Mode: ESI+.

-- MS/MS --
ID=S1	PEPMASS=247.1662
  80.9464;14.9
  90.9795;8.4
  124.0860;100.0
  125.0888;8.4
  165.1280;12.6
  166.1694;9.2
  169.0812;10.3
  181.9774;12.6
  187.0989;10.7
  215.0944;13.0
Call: Best ion formula, uncertain: C12H19N6+. This scan alone may not settle the call. RT = 9.9 min.
Annotated peaks: 124.0860 C6H10N3+

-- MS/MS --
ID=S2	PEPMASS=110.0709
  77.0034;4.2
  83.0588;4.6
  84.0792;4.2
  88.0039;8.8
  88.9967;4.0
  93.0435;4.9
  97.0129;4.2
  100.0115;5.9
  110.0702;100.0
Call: The ion is C5H8N3+. This scan alone may not settle the call. RT = 9.9 min

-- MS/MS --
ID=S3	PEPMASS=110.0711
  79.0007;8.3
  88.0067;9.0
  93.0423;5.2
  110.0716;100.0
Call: The ion is C5H8N3+. This scan alone may not settle the call. RT = 9.9 min

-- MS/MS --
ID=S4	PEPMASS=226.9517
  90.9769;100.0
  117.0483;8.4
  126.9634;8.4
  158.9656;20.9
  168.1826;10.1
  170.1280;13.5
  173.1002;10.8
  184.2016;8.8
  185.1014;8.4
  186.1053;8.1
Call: Reads as salt cluster ion (C3H3O6Na4+). This scan alone may not settle the call. RT = 9.9 min

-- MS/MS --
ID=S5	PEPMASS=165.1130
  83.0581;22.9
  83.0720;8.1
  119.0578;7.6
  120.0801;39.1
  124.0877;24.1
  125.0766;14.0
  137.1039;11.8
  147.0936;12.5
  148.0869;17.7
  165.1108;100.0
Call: The ion at 83.0581 would be the monomer if this is a proton-bound dimer. Neutral losses: NH3 to 148.0869. Low-mass fragments fit 120.0801 C8H10N+. Commonly read as 120.0801 (phenylalanine immonium), though other structures fit. RT = 9.9 min

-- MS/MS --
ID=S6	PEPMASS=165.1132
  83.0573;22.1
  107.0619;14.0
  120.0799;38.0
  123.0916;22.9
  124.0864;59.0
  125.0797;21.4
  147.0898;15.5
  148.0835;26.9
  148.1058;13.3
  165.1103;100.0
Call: Low-mass fragments fit 123.0916 C7H11N2+, 120.0799 C8H10N+. Commonly read as 120.0799 (phenylalanine immonium), though other structures fit. RT = 10.0 min

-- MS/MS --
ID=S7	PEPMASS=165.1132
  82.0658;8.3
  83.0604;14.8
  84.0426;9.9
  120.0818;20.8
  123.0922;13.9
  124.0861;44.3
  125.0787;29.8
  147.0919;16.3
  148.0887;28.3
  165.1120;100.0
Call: The ion is C8H13N4+. This scan alone may not settle the call. RT = 10.0 min

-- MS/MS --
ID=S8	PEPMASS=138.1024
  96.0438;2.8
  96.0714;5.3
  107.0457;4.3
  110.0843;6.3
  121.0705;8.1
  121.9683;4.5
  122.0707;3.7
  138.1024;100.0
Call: C7H12N3+; most likely C7H11N3 as [M+H]+. No structure assigned. RT = 10.0 min

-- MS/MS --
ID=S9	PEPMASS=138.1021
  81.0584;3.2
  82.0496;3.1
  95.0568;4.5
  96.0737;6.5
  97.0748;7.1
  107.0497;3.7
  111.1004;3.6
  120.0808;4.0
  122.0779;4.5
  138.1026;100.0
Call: Best ion formula, uncertain: C7H12N3+. RT = 10.0 min

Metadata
Species named by the depositors: Homo sapiens
Instrument: maXis
Study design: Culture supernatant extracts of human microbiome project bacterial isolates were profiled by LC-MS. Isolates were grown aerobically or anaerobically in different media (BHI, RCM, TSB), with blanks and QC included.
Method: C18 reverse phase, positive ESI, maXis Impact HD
Material: culture supernatant
Setting: aerobic
Strain: Streptococcus parasanguinis F0449
Extract: SPE, 100% methanol elution
Medium: tryptic soy broth
Title: HMP cultures full set
Repository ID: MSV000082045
